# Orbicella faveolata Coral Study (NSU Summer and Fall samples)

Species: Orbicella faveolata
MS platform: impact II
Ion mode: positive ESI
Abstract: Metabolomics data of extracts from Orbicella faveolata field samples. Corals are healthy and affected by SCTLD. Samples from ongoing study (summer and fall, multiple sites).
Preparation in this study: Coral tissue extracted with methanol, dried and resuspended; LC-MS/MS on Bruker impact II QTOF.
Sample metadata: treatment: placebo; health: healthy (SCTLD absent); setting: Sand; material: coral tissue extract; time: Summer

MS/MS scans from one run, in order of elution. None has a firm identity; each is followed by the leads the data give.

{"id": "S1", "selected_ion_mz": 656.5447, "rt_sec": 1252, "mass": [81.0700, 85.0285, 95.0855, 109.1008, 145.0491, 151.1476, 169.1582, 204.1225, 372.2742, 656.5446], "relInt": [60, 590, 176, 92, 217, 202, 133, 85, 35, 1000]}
Low-mass fragments fit 95.0855 C7H11+, 85.0285 C4H5O2+, 81.0700 C6H9+.

{"id": "S2", "selected_ion_mz": 878.5658, "rt_sec": 1254, "mass": [104.1073, 184.0728, 875.6115, 878.5690], "relInt": [98, 1000, 141, 176], "assignment": ["C5H14NO+", "C5H15NO4P+", "", "precursor"]}
Likely the lipid PC 44:12 (C52H80NO8P, [M+H]+). (p = 0.74)

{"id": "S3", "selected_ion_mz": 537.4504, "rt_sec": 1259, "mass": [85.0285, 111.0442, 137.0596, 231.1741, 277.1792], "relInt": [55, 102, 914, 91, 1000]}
Candidate ion formulas, none certain: C33H61O5+ (100% of fragment height). If right, neutral C33H60O5, [M+H]+. Under C33H61O5+: peaks explained: 277.1792 C17H25O3+, 231.1741 C16H23O+, 137.0596 C8H9O2+, 111.0442 C6H7O2+, 85.0285 C4H5O2+.

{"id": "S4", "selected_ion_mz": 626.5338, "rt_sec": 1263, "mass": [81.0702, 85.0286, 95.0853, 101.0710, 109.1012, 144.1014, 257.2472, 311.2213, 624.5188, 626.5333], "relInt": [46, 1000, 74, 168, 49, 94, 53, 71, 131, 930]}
Low-mass fragments fit 101.0710 C4H9N2O+, 95.0853 C7H11+, 85.0286 C4H5O2+.

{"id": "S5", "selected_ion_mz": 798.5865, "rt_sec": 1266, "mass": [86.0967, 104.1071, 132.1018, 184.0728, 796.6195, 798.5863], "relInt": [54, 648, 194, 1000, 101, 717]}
Low-mass fragments fit 104.1071 C5H14NO+, 86.0967 C5H12N+.

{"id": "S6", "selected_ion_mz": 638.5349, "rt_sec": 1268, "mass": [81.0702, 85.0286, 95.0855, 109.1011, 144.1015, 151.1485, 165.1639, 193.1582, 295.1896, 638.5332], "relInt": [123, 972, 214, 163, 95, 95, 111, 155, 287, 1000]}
Candidate ion formulas, none certain: C38H72NO6+ (94% of fragment height). Under C38H72NO6+: peaks explained: 295.1896 C17H27O4+, 193.1582 C13H21O+, 165.1639 C12H21+, 151.1485 C11H19+, 109.1011 C8H13+, 95.0855 C7H11+, 85.0286 C4H5O2+, 81.0702 C6H9+.

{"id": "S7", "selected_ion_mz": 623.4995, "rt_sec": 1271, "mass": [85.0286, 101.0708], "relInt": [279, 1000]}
Low-mass fragments fit 101.0708 C4H9N2O+, 85.0286 C4H5O2+. Candidate ion formulas, none certain: C36H67N2O6+ (100% of fragment height).

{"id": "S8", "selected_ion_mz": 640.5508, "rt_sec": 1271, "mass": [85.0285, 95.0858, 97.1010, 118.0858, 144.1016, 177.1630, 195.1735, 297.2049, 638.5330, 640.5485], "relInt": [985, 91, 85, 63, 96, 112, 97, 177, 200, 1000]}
Candidate ion formulas, none certain: C38H74NO6+ (96% of fragment height). Under C38H74NO6+: main product ions: 297.2049 C17H29O4+, 195.1735 C13H23O+, 177.1630 C13H21+, 97.1010 C7H13+, 95.0858 C7H11+, 85.0285 C4H5O2+.

{"id": "S9", "selected_ion_mz": 678.5654, "rt_sec": 1276, "mass": [81.0699, 85.0286, 95.0855, 109.1010, 121.1010, 123.1169, 135.1163, 144.1017, 676.5501, 678.5648], "relInt": [105, 1000, 145, 106, 74, 56, 78, 134, 235, 939], "assignment": ["C6H9+", "C4H5O2+", "C7H11+", "C8H13+", "C9H13+", "C9H15+", "C10H15+", "C7H14NO2+", "", "precursor"]}
Likely formula C41H76NO6 ([M]+, ion C41H76NO6+). This scan alone may not settle the call. (p = 0.74)

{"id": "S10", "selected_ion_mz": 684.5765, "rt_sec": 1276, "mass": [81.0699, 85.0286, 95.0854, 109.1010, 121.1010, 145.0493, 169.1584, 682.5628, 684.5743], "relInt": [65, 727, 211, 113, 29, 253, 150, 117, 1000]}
Low-mass fragments fit 109.1010 C8H13+, 95.0854 C7H11+, 85.0286 C4H5O2+, 81.0699 C6H9+.

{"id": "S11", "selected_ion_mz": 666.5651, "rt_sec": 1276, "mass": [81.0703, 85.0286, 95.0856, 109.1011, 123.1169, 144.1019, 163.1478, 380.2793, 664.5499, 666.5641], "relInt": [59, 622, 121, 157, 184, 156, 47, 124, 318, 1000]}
Candidate ion formulas, none certain: C40H76NO6+ (100% of fragment height). Under C40H76NO6+: peaks explained: 380.2793 C22H38NO4+, 163.1478 C12H19+, 123.1169 C9H15+, 109.1011 C8H13+, 95.0856 C7H11+, 85.0286 C4H5O2+, 81.0703 C6H9+.

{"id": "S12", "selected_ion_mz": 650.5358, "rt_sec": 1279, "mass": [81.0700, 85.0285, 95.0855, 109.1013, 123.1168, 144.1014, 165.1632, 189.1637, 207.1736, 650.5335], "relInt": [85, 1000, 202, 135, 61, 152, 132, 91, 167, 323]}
Candidate ion formulas, none certain: C39H72NO6+ (96% of fragment height). Under C39H72NO6+: peaks explained: 207.1736 C14H23O+, 189.1637 C14H21+, 165.1632 C12H21+, 123.1168 C9H15+, 109.1013 C8H13+, 95.0855 C7H11+, 85.0285 C4H5O2+, 81.0700 C6H9+.

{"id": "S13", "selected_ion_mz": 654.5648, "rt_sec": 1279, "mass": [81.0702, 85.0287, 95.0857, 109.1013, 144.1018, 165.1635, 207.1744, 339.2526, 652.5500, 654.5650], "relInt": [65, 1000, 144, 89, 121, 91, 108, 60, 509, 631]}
Candidate ion formulas, none certain: C39H76NO6+ (96% of fragment height). Under C39H76NO6+: fragments: 339.2526 C20H35O4+, 207.1744 C14H23O+, 165.1635 C12H21+, 109.1013 C8H13+, 95.0857 C7H11+, 85.0287 C4H5O2+, 81.0702 C6H9+.

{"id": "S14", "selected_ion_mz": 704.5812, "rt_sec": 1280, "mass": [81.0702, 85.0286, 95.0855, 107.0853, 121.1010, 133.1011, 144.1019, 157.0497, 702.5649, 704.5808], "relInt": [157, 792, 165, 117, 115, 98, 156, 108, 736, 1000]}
Candidate ion formulas, none certain: C43H78NO6+ (100% of fragment height). Under C43H78NO6+: assigned ions: 157.0497 C7H9O4+, 133.1011 C10H13+, 121.1010 C9H13+, 107.0853 C8H11+, 95.0855 C7H11+, 85.0286 C4H5O2+, 81.0702 C6H9+.

{"id": "S15", "selected_ion_mz": 652.5500, "rt_sec": 1282, "mass": [81.0700, 85.0286, 95.0855, 109.1012, 123.1166, 144.1017, 165.1634, 189.1632, 207.1739, 652.5495], "relInt": [98, 971, 239, 170, 74, 149, 216, 114, 224, 1000], "assignment": ["C6H9+", "C4H5O2+", "C7H11+", "C8H13+", "C9H15+", "C7H14NO2+", "C12H21+", "C14H21+", "C14H23O+", "precursor"]}
Likely formula C39H74NO6 ([M]+, ion C39H74NO6+). This scan alone may not settle the call. (p = 0.74)

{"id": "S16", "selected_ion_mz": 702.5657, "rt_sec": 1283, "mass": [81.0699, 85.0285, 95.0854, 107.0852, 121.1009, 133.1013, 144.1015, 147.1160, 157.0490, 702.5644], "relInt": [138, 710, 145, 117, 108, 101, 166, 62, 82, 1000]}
Candidate ion formulas, none certain: C43H76NO6+ (100% of fragment height). Under C43H76NO6+: fragments: 157.0490 C7H9O4+, 147.1160 C11H15+, 133.1013 C10H13+, 121.1009 C9H13+, 107.0852 C8H11+, 95.0854 C7H11+, 85.0285 C4H5O2+, 81.0699 C6H9+.

{"id": "S17", "selected_ion_mz": 518.4923, "rt_sec": 1284, "mass": [94.0656, 119.0860, 200.1429, 236.1192, 262.2522, 518.4912], "relInt": [122, 48, 62, 271, 1000, 476], "assignment": ["C6H8N+", "C9H11+", "C14H18N+", "", "C18H32N+", "precursor"]}
Best ion formula, uncertain: C34H64NO2+. (p = 0.80)

{"id": "S18", "selected_ion_mz": 428.3880, "rt_sec": 1292, "mass": [81.0702, 105.0703, 109.1006, 135.1171, 165.0907, 428.3867], "relInt": [125, 102, 77, 52, 266, 1000], "assignment": ["C6H9+", "C8H9+", "C8H13+", "C10H15+", "", "precursor"]}
Best ion formula, uncertain: C29H50NO+. This scan alone may not settle the call. (p = 0.85)

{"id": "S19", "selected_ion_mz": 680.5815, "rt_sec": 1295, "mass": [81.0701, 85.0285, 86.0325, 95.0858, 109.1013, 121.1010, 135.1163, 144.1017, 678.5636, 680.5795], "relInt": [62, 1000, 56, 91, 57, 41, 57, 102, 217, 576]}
Candidate ion formulas, none certain: C41H78NO6+ (93% of fragment height). Under C41H78NO6+: assigned ions: 135.1163 C10H15+, 121.1010 C9H13+, 109.1013 C8H13+, 95.0858 C7H11+, 85.0285 C4H5O2+, 81.0701 C6H9+.

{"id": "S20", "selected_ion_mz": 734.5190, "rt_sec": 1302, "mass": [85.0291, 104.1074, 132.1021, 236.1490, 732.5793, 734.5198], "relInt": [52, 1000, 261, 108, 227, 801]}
Low-mass fragments fit 104.1074 C5H14NO+, 85.0291 C4H5O2+. Candidate ion formulas, none certain: C42H72NO9+ (81% of fragment height).

{"id": "S21", "selected_ion_mz": 800.6020, "rt_sec": 1308, "mass": [86.0966, 104.1071, 105.1101, 132.1015, 178.1068, 472.3618, 544.3617, 800.6036], "relInt": [25, 389, 33, 193, 38, 23, 20, 1000], "assignment": ["C5H12N+", "C5H14NO+", "", "C6H14NO2+", "C7H16NO4+", "C26H50NO6+", "C32H50NO6+", "precursor"]}
Best ion formula, uncertain: C48H82NO8+.

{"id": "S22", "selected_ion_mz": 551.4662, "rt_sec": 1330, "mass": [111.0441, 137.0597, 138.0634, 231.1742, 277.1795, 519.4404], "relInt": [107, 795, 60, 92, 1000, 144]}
Mass differences fit CH4O to 519.4404. Candidate ion formulas, none certain: C34H63O5+ (93% of fragment height). Under C34H63O5+: fragment formulas: 519.4404 C33H59O4+, 277.1795 C17H25O3+, 231.1742 C16H23O+, 137.0597 C8H9O2+, 111.0441 C6H7O2+.

{"id": "S23", "selected_ion_mz": 800.6017, "rt_sec": 1338, "mass": [86.0968, 104.1071, 105.1102, 132.1017, 178.1070, 184.0730, 472.3628, 800.6029], "relInt": [35, 678, 47, 265, 49, 30, 29, 1000], "assignment": ["C5H12N+", "C5H14NO+", "", "C6H14NO2+", "C7H16NO4+", "", "C26H50NO6+", "precursor"]}
Best ion formula, uncertain: C48H82NO8+.

{"id": "S24", "selected_ion_mz": 538.5193, "rt_sec": 1345, "mass": [252.2681, 264.2679, 520.5067], "relInt": [104, 1000, 258], "assignment": ["C17H34N+", "C18H34N+", "C34H66NO2+ loss of H2O"]}
A weak lead: Cer 34:1;O2, C34H67NO3, [M+H]+. (p = 0.65)

{"id": "S25", "selected_ion_mz": 663.4529, "rt_sec": 1366, "mass": [307.1087, 439.2032, 495.2652, 551.3289, 607.3901, 663.4523], "relInt": [47, 688, 869, 154, 237, 1000], "assignment": ["C16H20O4P+", "C26H32O4P+", "C30H40O4P+", "C34H48O4P+", "C38H56O4P+ loss of C4H8", "precursor"]}
[M+H]+ of C42H63O4P; a weak lead is Tris(2,4-di-tert-butylphenyl)phosphate, CC(C)(C)c1ccc(OP(=O)(Oc2ccc(C(C)(C)C)cc2C(C)(C)C)Oc2ccc(C(C)(C)C)cc2C(C)(C)C)c(C(C)(C)C)c1 or something close to it. Likely class: Organic phosphoric acids and derivatives. (p = 0.53).
Possible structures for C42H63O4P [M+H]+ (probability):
  Tris(2,4-di-tert-butylphenyl)phosphate, CC(C)(C)c1ccc(OP(=O)(Oc2ccc(C(C)(C)C)cc2C(C)(C)C)Oc2ccc(C(C)(C)C)cc2C(C)(C)C)c(C(C)(C)C)c1 0.35
  bis(2,3-ditert-butylphenyl) (4-octylphenyl) phosphate, CCCCCCCCc1ccc(OP(=O)(Oc2cccc(C(C)(C)C)c2C(C)(C)C)Oc2cccc(C(C)(C)C)c2C(C)(C)C)cc1 0.04
  CC(C)(C)c1cc(OP(=O)(Oc2ccc(C(C)(C)C)cc2C(C)(C)C)Oc2ccc(C(C)(C)C)cc2C(C)(C)C)cc(C(C)(C)C)c1 0.04
  tris(2,5-ditert-butylphenyl) phosphate, CC(C)(C)c1ccc(C(C)(C)C)c(OP(=O)(Oc2cc(C(C)(C)C)ccc2C(C)(C)C)Oc2cc(C(C)(C)C)ccc2C(C)(C)C)c1 0.03
  tris(2,6-ditert-butylphenyl) phosphate, CC(C)(C)c1cccc(C(C)(C)C)c1OP(=O)(Oc1c(C(C)(C)C)cccc1C(C)(C)C)Oc1c(C(C)(C)C)cccc1C(C)(C)C 0.03
  something else 0.51

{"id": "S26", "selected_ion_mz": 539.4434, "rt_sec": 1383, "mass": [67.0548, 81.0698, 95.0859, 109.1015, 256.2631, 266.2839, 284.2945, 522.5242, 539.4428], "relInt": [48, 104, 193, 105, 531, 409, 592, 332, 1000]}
Low-mass fragments fit 109.1015 C8H13+, 95.0859 C7H11+, 81.0698 C6H9+, 67.0548 C5H7+. Candidate ion formulas, none certain: C31H59N2O5+ (86% of fragment height).

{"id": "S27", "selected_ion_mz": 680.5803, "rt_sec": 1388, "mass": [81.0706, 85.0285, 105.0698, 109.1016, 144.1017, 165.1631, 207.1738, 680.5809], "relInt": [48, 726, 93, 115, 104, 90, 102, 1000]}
Candidate ion formulas, none certain: C41H78NO6+ (100% of fragment height). Under C41H78NO6+: assigned ions: 207.1738 C14H23O+, 165.1631 C12H21+, 109.1016 C8H13+, 105.0698 C8H9+, 85.0285 C4H5O2+, 81.0706 C6H9+.

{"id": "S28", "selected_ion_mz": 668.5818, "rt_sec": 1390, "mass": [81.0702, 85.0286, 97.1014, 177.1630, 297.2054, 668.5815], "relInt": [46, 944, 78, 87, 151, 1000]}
Candidate ion formulas, none certain: C40H78NO6+ (100% of fragment height). Under C40H78NO6+: fragment formulas: 297.2054 C17H29O4+, 177.1630 C13H21+, 97.1014 C7H13+, 85.0286 C4H5O2+, 81.0702 C6H9+.

{"id": "S29", "selected_ion_mz": 752.5994, "rt_sec": 1409, "mass": [81.0697, 104.1070, 105.1098, 132.1020, 361.2741, 392.2917, 752.6001], "relInt": [71, 872, 55, 298, 276, 175, 1000], "assignment": ["C6H9+", "C5H14NO+", "", "C6H14NO2+", "C23H37O3+", "C24H40O4+•", "precursor"]}
Best ion formula, uncertain: C44H82NO8+. This scan alone may not settle the call. (p = 0.62)

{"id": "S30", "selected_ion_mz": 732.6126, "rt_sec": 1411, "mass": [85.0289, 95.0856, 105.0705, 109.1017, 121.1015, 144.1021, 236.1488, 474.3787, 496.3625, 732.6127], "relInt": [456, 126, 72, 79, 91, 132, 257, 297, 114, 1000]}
Candidate ion formulas, none certain: C45H82NO6+ (100% of fragment height). Under C45H82NO6+: assigned ions: 496.3625 C28H50NO6+, 474.3787 C26H52NO6+, 236.1488 C10H22NO5+, 121.1015 C9H13+, 109.1017 C8H13+, 105.0705 C8H9+, 95.0856 C7H11+, 85.0289 C4H5O2+.

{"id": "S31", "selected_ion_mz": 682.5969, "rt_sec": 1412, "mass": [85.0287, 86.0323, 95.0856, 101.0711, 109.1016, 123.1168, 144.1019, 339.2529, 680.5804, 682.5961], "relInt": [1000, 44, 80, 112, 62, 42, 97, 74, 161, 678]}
Candidate ion formulas, none certain: C41H80NO6+ (88% of fragment height). Under C41H80NO6+: main product ions: 339.2529 C20H35O4+, 123.1168 C9H15+, 109.1016 C8H13+, 95.0856 C7H11+, 85.0287 C4H5O2+.

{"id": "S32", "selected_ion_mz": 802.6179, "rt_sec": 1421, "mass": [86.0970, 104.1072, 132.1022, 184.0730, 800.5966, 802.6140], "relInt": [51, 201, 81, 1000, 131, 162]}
Low-mass fragments fit 104.1072 C5H14NO+, 86.0970 C5H12N+.
